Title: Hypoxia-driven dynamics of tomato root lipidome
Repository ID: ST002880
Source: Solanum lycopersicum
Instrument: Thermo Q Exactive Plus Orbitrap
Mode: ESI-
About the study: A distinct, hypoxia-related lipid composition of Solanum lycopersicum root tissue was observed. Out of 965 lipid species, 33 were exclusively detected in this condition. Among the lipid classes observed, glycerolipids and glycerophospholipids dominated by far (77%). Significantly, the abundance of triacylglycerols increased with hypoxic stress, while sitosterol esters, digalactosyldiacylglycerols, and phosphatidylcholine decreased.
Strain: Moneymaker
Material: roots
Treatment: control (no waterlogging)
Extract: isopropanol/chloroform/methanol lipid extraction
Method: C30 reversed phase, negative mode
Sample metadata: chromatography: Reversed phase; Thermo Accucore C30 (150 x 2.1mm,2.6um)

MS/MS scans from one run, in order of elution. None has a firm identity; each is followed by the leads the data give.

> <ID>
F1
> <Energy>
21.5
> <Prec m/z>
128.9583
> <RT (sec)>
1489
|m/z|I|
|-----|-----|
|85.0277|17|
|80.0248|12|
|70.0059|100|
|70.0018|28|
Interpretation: Reads as inorganic or metal-containing ion. This scan alone may not settle the call. Estimated probability 0.78. The spectrum may be mixed.

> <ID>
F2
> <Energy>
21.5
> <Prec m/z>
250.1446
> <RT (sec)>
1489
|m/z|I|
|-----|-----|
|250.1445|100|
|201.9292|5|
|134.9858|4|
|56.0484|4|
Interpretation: Reads as inorganic or metal-containing ion. This scan alone may not settle the call. Estimated probability 0.78.

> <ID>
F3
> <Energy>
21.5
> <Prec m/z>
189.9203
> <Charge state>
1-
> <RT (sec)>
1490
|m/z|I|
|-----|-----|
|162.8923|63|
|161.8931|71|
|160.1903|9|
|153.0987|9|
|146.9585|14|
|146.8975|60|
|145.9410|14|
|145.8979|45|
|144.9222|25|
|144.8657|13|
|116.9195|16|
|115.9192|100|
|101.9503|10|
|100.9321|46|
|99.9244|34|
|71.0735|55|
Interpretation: Reads as inorganic or metal-containing ion. Estimated probability 0.80.

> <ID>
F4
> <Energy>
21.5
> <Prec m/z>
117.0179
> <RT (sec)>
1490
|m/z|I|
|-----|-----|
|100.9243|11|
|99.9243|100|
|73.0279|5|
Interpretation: Reads as inorganic or metal-containing ion. This scan alone may not settle the call. Estimated probability 0.78. The spectrum may be mixed.

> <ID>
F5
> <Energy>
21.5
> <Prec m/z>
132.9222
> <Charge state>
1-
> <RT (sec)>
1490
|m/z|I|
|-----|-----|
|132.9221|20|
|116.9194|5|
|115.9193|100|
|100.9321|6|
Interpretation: Reads as inorganic or metal-containing ion. This scan alone may not settle the call. Estimated probability 0.78.

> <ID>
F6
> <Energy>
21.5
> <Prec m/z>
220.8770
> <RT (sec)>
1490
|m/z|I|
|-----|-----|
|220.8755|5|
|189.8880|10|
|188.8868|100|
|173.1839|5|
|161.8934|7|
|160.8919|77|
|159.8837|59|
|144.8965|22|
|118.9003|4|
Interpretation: Reads as inorganic or metal-containing ion. Estimated probability 0.80.

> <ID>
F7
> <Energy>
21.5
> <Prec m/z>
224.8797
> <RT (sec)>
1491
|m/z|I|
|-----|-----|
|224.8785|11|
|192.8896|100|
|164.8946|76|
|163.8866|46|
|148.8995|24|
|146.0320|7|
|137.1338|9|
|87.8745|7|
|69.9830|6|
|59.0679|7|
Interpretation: Reads as inorganic or metal-containing ion. Estimated probability 0.80.

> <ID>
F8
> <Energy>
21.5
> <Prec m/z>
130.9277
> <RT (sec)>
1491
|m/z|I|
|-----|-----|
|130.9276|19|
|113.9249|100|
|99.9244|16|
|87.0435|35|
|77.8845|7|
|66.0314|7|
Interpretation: Reads as inorganic or metal-containing ion. Estimated probability 0.80.

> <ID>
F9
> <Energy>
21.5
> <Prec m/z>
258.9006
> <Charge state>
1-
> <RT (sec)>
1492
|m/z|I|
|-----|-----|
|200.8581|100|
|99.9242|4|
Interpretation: Reads as inorganic or metal-containing ion. This scan alone may not settle the call. Estimated probability 0.78.

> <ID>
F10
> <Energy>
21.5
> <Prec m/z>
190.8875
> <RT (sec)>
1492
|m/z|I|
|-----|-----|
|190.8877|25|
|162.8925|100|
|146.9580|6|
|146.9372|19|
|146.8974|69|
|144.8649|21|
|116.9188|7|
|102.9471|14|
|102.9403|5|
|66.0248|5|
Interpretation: Reads as inorganic or metal-containing ion. Estimated probability 0.80.

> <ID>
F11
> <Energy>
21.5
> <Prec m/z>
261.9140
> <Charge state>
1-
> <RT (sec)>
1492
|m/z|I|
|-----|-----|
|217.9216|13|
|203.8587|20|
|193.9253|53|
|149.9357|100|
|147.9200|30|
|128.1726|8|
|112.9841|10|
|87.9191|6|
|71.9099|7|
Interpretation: Reads as inorganic or metal-containing ion. Estimated probability 0.80.

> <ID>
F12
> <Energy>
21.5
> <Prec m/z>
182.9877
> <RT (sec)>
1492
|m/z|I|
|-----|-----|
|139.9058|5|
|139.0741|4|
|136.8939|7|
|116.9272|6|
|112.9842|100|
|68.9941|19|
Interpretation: Reads as inorganic or metal-containing ion. Estimated probability 0.80.

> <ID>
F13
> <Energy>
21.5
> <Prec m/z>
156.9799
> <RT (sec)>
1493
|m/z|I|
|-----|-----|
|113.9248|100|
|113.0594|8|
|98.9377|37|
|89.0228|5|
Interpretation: Reads as inorganic or metal-containing ion. Estimated probability 0.80.

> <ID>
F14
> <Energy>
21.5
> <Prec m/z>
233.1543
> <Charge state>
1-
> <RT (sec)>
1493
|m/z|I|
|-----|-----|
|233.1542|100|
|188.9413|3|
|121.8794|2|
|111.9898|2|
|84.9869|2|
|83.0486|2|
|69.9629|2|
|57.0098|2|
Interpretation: Reads as inorganic or metal-containing ion. This scan alone may not settle the call. Estimated probability 0.78.

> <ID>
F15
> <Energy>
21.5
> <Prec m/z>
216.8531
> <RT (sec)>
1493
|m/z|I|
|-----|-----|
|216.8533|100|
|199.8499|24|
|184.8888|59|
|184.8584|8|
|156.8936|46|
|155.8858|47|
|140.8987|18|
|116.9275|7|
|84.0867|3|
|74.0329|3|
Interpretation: Reads as inorganic or metal-containing ion. Estimated probability 0.80. The spectrum may be mixed.
